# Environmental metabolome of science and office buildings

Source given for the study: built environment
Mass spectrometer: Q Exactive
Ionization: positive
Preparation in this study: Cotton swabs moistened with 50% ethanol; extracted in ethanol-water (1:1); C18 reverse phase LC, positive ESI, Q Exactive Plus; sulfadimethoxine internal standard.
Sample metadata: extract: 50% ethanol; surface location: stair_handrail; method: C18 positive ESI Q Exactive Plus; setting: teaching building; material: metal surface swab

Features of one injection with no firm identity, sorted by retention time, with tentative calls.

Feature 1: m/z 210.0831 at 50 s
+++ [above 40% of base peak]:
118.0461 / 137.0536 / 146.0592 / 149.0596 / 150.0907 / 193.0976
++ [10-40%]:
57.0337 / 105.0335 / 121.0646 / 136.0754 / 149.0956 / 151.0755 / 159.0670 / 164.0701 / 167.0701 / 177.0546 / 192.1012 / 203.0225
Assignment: By mass alone: 150.0907 C9H12NO+, 149.0956 C10H13O+, 136.0754 C8H10NO+. Commonly read as 136.0754 (tyrosine immonium), though other structures fit.

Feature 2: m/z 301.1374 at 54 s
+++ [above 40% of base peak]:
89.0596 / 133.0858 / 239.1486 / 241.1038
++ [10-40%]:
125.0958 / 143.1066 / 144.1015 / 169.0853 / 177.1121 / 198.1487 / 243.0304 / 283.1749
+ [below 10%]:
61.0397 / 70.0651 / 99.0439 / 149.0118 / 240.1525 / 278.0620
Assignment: By mass alone: 144.1015 C7H14NO2+, 143.1066 C8H15O2+, 133.0858 C6H13O3+, 125.0958 C8H13O+, 99.0439 C5H7O2+, 89.0596 C4H9O2+, 70.0651 C4H8N+. Commonly read as 133.0858 (polyethylene glycol unit), 89.0596 (polyethylene glycol unit), though other structures fit.

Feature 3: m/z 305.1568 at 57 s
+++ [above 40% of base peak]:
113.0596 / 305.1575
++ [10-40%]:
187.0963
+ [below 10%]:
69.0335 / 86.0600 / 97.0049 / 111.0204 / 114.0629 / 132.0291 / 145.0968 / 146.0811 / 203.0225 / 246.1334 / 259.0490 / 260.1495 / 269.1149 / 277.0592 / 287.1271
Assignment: [M+Na]+ of C12H26O7, probably Hexaethylene glycol, OCCOCCOCCOCCOCCOCCO. Likely class: Organooxygen compounds. This ion alone may not settle the call. Estimated probability 0.78.
Annotated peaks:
  69.0335 = C4H5O+
  113.0596 = C6H9O2+
  187.0963 = C9H15O4+
  305.1575 = precursor

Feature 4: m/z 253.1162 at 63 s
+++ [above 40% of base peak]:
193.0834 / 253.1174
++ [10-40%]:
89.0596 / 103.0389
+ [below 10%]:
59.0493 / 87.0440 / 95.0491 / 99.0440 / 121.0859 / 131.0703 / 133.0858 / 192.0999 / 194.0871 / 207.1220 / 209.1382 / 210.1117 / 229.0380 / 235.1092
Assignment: By mass alone: 133.0858 C6H13O3+, 131.0703 C6H11O3+, 121.0859 C5H13O3+, 103.0389 C4H7O3+, 99.0440 C5H7O2+, 95.0491 C6H7O+, 89.0596 C4H9O2+, 87.0440 C4H7O2+, 59.0493 C3H7O+. Commonly read as 133.0858 (polyethylene glycol unit), 89.0596 (polyethylene glycol unit), though other structures fit.

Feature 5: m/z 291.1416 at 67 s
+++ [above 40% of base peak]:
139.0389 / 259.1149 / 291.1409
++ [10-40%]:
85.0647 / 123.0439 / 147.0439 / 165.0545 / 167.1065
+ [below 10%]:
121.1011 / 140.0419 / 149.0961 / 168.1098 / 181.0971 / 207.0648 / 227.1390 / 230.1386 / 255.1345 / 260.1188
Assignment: Precursor loses CH4O to 259.1149. By mass alone: 123.0439 C7H7O2+, 121.1011 C9H13+, 85.0647 C5H9O+.

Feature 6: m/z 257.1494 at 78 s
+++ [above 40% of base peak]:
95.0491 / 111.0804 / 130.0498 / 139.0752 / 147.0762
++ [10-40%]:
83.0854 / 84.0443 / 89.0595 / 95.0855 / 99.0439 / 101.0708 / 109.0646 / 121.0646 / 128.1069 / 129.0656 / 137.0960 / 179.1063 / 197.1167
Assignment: C12H21N2O4+; most likely C12H20N2O4 as [M+H]+. No structure assigned. Likely class: Carboxylic acids and derivatives. Estimated probability 0.85.
Annotated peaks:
  83.0854 = C6H11+
  84.0443 = C4H6NO+
  89.0595 = C4H9O2+
  95.0491 = C6H7O+
  95.0855 = C7H11+
  99.0439 = C5H7O2+
  101.0708 = C4H9N2O+
  109.0646 = C7H9O+
  111.0804 = C7H11O+
  121.0646 = C8H9O+
  128.1069 = C7H14NO+
  129.0656 = C5H9N2O2+
  130.0498 = C5H8NO3+
  137.0960 = C9H13O+
  139.0752 = C8H11O2+
  147.0762 = C5H11N2O3+
  179.1063 = C11H15O2+ (CH6N2O2 lost)
  197.1167 = C11H17O3+ (CH4N2O lost)

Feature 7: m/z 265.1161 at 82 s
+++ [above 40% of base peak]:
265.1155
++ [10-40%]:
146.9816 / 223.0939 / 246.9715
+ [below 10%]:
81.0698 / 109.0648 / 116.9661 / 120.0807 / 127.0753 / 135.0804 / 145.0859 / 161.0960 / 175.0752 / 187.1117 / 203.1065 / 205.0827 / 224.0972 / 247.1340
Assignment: By mass alone: 145.0859 C7H13O3+, 135.0804 C9H11O+, 127.0753 C7H11O2+, 120.0807 C8H10N+, 109.0648 C7H9O+, 81.0698 C6H9+. Commonly read as 120.0807 (phenylalanine immonium), though other structures fit.

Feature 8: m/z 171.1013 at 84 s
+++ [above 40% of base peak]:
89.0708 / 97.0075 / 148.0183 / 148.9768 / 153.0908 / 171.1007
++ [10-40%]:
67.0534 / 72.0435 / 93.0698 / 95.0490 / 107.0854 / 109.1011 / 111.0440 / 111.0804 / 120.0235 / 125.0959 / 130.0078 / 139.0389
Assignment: C9H15O3+; most likely C9H14O3 as [M+H]+. No structure assigned.

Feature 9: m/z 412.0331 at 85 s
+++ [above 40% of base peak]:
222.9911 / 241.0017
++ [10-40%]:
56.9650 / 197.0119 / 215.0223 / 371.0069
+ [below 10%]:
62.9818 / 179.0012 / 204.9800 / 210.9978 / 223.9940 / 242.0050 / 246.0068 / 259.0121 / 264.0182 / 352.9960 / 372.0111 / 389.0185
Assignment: Reads as metal adduct ion. Estimated probability 0.58.

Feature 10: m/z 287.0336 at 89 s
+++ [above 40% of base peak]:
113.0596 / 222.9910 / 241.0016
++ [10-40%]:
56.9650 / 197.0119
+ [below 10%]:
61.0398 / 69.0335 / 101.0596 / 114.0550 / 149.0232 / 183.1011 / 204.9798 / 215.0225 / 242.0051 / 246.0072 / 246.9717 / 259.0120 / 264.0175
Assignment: By mass alone: 114.0550 C5H8NO2+, 113.0596 C6H9O2+.

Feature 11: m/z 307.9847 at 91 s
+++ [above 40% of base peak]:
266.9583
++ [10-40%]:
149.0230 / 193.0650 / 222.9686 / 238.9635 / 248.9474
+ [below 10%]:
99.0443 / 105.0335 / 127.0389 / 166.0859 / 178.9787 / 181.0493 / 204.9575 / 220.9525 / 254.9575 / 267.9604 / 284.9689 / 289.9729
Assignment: Ion formula probably C8H13ClKNO5P+. Estimated probability 0.51.
Annotated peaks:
  220.9525 = C5H8ClKO3P+ (C3H5NO2 lost)
  222.9686 = C5H10ClKO3P+ (C3H3NO2 lost)
  238.9635 = C5H10ClKO4P+ (C3H3NO lost)
  248.9474 = C6H8ClKO4P+ (C2H5NO lost)
  266.9583 = C6H10ClKO5P+ (C2H3N lost)

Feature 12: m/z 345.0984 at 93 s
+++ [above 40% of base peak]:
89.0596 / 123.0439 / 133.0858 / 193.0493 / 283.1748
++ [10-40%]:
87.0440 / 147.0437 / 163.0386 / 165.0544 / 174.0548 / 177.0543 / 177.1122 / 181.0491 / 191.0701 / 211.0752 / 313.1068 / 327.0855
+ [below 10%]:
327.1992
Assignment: By mass alone: 133.0858 C6H13O3+, 123.0439 C7H7O2+, 89.0596 C4H9O2+, 87.0440 C4H7O2+. Commonly read as 133.0858 (polyethylene glycol unit), 89.0596 (polyethylene glycol unit), though other structures fit.

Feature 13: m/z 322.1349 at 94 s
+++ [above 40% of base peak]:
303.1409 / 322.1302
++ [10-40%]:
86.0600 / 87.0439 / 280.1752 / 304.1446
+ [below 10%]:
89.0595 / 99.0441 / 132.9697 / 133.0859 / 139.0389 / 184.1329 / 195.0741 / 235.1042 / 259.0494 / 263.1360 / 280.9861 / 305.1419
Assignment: By mass alone: 89.0595 C4H9O2+, 87.0439 C4H7O2+, 86.0600 C4H8NO+.

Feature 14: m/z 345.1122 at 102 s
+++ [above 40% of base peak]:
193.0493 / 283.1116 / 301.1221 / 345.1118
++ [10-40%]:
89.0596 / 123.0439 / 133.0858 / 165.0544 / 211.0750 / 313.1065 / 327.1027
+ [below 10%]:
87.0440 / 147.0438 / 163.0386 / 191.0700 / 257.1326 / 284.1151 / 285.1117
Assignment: Precursor loses H2O to 327.1027, CO2 to 301.1221. By mass alone: 133.0858 C6H13O3+, 123.0439 C7H7O2+, 89.0596 C4H9O2+, 87.0440 C4H7O2+. Commonly read as 89.0596 (polyethylene glycol unit), though other structures fit.

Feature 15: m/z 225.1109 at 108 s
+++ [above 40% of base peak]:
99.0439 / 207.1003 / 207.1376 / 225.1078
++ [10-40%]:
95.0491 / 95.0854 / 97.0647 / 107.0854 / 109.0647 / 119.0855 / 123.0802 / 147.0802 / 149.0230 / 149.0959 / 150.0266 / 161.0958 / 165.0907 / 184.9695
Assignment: Precursor loses H2O to 207.1003, C2H4O2 to 165.0907, CH2O2 + H2O to 161.0958. By mass alone: 149.0959 C10H13O+, 123.0802 C8H11O+, 119.0855 C9H11+, 109.0647 C7H9O+, 107.0854 C8H11+, 99.0439 C5H7O2+, 97.0647 C6H9O+, 95.0854 C7H11+, 95.0491 C6H7O+.

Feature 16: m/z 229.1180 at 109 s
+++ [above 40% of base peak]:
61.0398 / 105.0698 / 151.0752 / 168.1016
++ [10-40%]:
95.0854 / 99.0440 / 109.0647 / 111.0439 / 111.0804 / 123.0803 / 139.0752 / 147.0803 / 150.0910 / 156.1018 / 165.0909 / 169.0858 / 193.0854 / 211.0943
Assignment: C10H17N2O4+; most likely C10H16N2O4 as [M+H]+. No structure assigned. Estimated probability 0.83.
Annotated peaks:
  95.0854 = C7H11+
  99.0440 = C5H7O2+
  105.0698 = C8H9+
  109.0647 = C7H9O+
  111.0439 = C6H7O2+
  111.0804 = C7H11O+
  123.0803 = C8H11O+
  139.0752 = C8H11O2+ (C2H6N2O2 lost)
  150.0910 = C9H12NO+ (CH5NO3 lost)
  151.0752 = C9H11O2+ (CH6N2O2 lost)
  156.1018 = C8H14NO2+ (C2H3NO2 lost)
  168.1016 = C9H14NO2+ (CH3NO2 lost)
  169.0858 = C9H13O3+ (CH4N2O lost)

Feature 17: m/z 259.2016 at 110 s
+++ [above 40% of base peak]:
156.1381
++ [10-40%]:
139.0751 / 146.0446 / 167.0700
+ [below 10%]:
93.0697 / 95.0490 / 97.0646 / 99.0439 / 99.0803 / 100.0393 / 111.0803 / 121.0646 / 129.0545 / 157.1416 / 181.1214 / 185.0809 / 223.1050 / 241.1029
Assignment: Ion formula probably C13H27N2O3+. Estimated probability 0.54.
Annotated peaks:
  93.0697 = C7H9+
  100.0393 = C4H6NO2+
  111.0803 = C7H11O+
  121.0646 = C8H9O+
  139.0751 = C8H11O2+
  156.1381 = C9H18NO+
Candidates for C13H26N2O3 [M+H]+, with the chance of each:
  2-[3-(hexanoylamino)propyl-dimethylazaniumyl]acetate, CCCCCC(=O)NCCC[N+](C)(C)CC(=O)[O-] 0.44
  not listed 0.56

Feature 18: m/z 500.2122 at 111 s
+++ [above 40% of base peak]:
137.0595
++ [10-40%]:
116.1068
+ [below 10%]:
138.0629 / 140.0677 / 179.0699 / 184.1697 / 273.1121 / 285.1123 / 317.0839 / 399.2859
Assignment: Tentatively COc1cc(C(CO)C(O)c2ccc(OC3OC(CO)C(O)C(O)C3O)c(OC)c2)ccc1O or a related isomer (C23H30O11, [M+NH4]+). Estimated probability 0.51.
Annotated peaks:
  137.0595 = C8H9O2+
Candidates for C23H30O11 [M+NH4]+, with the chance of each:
  Hovetrichoside A, COc1cc(C(CO)C(OC2OC(CO)C(O)C(O)C2O)c2ccc(O)c(OC)c2)ccc1O 0.12
  COc1cc(C(CO)C(O)c2ccc(OC3OC(CO)C(O)C(O)C3O)c(OC)c2)ccc1O 0.11
  not listed 0.77

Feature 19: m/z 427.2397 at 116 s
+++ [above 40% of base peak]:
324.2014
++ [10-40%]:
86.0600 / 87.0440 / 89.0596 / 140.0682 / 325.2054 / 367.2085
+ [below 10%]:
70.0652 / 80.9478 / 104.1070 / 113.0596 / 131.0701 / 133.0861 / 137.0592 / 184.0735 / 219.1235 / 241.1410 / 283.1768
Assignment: By mass alone: 133.0861 C6H13O3+, 131.0701 C6H11O3+, 89.0596 C4H9O2+, 87.0440 C4H7O2+, 86.0600 C4H8NO+. Commonly read as 89.0596 (polyethylene glycol unit), though other structures fit.

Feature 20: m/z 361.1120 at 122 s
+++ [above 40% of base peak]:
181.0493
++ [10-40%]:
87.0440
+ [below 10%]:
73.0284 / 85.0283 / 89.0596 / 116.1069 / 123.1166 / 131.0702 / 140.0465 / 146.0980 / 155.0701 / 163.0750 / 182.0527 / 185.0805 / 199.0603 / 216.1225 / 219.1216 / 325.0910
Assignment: Tentatively COc1cc(C(=O)OCC2OC(O)C(O)C(O)C2O)cc(OC)c1O or a related isomer (C15H20O10, [M+H]+). Estimated probability 0.52.
Annotated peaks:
  87.0440 = C4H7O2+
  131.0702 = C6H11O3+
  155.0701 = C8H11O3+
  163.0750 = C10H11O2+
  181.0493 = C9H9O4+
  199.0603 = C9H11O5+
Candidates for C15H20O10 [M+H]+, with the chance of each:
  COc1cc(C(=O)OCC2OC(O)C(O)C(O)C2O)cc(OC)c1O 0.52
  not listed 0.48

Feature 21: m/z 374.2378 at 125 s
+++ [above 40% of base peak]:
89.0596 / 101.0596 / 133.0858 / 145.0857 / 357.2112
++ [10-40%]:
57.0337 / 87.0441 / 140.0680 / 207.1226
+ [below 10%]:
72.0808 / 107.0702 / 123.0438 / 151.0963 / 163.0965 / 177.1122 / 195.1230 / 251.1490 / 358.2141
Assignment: Tentatively 1,3-bis[2-[2-(2-hydroxyethoxy)ethoxy]ethoxy]propan-2-ol, OCCOCCOCCOCC(O)COCCOCCOCCO or a related isomer (C15H32O9, [M+NH4]+). Likely class: Glycerolipids. Estimated probability 0.50.
Annotated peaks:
  57.0337 = C3H5O+
  87.0441 = C4H7O2+
  89.0596 = C4H9O2+
  101.0596 = C5H9O2+
  107.0702 = C4H11O3+
  123.0438 = C7H7O2+
  133.0858 = C6H13O3+
  145.0857 = C7H13O3+
  151.0963 = C6H15O4+
  163.0965 = C7H15O4+
  177.1122 = C8H17O4+
  195.1230 = C8H19O5+
  357.2112 = C15H33O9+ (NH3 lost)
Candidates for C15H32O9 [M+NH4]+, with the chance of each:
  1,3-bis[2-[2-(2-hydroxyethoxy)ethoxy]ethoxy]propan-2-ol, OCCOCCOCCOCC(O)COCCOCCOCCO 0.17
  OCCOCCOCC(COCCOCCO)OCCOCCO 0.07
  OCCOCCOCCOCCOCCOCCOCC(O)CO 0.04
  not listed 0.72

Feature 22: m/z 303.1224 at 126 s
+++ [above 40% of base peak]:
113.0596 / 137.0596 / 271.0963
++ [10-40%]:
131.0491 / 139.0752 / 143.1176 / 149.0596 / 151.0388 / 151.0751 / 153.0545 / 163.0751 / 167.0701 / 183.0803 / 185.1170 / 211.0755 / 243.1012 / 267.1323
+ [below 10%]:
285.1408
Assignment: Ion formula probably C17H19O5+. This scan alone may not settle the call. Estimated probability 0.86.
Annotated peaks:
  113.0596 = C6H9O2+
  131.0491 = C9H7O+
  137.0596 = C8H9O2+
  139.0752 = C8H11O2+
  149.0596 = C9H9O2+
  151.0388 = C8H7O3+
  151.0751 = C9H11O2+
  153.0545 = C8H9O3+
  163.0751 = C10H11O2+
  167.0701 = C9H11O3+
  183.0803 = C13H11O+
  211.0755 = C14H11O2+ (C3H8O3 lost)
  243.1012 = C15H15O3+ (C2H4O2 lost)
  271.0963 = C16H15O4+ (CH4O lost)
Candidates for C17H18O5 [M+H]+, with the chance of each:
  COc1cc(C2Oc3cc(OC)c(O)cc3C2C)ccc1O 0.07
  Griffithane D, COC1=CC(=O)C(CCCc2ccc(O)c(OC)c2)=CC1=O 0.07
  COC1=CC(=O)C(C(C)Cc2ccc(OC)c(O)c2)=CC1=O 0.04
  not listed 0.82

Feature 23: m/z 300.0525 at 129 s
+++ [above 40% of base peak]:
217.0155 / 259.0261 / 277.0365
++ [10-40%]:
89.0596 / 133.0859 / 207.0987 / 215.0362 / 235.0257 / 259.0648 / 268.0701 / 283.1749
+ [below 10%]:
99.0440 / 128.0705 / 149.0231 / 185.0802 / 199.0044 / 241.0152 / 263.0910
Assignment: By mass alone: 128.0705 C6H10NO2+, 99.0440 C5H7O2+, 89.0596 C4H9O2+. Commonly read as 89.0596 (polyethylene glycol unit), though other structures fit.

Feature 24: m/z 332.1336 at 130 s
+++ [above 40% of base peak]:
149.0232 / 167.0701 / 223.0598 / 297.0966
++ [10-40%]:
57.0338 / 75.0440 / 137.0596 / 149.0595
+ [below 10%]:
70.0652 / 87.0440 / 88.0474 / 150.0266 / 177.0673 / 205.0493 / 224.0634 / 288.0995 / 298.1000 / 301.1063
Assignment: Tentatively bis(2,3-dihydroxypropyl) benzene-1,2-dicarboxylate, O=C(OCC(O)CO)c1ccccc1C(=O)OCC(O)CO or a related isomer (C14H18O8, [M+NH4]+). Likely class: Benzene and substituted derivatives. Estimated probability 0.50.
Annotated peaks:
  57.0338 = C3H5O+
  75.0440 = C3H7O2+
  87.0440 = C4H7O2+
  137.0596 = C8H9O2+
  149.0232 = C8H5O3+
  149.0595 = C9H9O2+
  167.0701 = C9H11O3+
  205.0493 = C11H9O4+
  223.0598 = C11H11O5+
  297.0966 = C14H17O7+ (H2O + NH3 lost)
Candidates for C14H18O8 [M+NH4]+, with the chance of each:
  bis(2,3-dihydroxypropyl) benzene-1,2-dicarboxylate, O=C(OCC(O)CO)c1ccccc1C(=O)OCC(O)CO 0.35
  bis(2,3-dihydroxypropyl) benzene-1,4-dicarboxylate, O=C(OCC(O)CO)c1ccc(C(=O)OCC(O)CO)cc1 0.05
  not listed 0.60

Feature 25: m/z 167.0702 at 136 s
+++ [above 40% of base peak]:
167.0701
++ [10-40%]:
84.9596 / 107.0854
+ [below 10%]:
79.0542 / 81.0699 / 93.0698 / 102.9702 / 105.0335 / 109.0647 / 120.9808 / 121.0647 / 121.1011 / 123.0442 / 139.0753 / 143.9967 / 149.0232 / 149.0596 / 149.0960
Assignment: Ion formula C9H11O3+; adduct and structure open.
